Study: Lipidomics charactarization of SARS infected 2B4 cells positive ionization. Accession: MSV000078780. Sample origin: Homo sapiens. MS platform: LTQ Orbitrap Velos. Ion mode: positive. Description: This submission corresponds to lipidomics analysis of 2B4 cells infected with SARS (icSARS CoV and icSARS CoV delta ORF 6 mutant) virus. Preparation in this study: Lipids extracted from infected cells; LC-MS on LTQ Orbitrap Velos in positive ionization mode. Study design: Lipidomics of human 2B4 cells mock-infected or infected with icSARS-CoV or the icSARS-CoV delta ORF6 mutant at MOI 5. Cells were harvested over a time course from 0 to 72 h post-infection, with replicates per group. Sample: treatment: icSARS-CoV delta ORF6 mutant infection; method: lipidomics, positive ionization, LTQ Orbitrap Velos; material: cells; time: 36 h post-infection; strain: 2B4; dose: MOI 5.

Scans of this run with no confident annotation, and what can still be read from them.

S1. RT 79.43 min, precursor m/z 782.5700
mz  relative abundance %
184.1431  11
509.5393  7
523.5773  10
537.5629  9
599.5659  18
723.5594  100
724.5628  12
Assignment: Tentative composition C44H81NO8P+. A better scan would help confirm this.

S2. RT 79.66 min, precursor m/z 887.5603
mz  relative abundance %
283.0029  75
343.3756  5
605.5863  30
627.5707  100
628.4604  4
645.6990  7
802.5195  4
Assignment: Likely formula C45H85O13P ([M+Na]+, ion C45H85NaO13P+). Class: Glycerophospholipids. A better scan would help confirm this.

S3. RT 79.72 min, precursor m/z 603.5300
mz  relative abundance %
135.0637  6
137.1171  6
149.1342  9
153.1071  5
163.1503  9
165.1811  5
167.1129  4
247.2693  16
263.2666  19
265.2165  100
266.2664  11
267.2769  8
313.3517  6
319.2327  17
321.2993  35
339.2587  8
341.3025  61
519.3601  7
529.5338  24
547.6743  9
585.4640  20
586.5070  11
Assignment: Tentative composition C39H71O4+. A better scan would help confirm this.
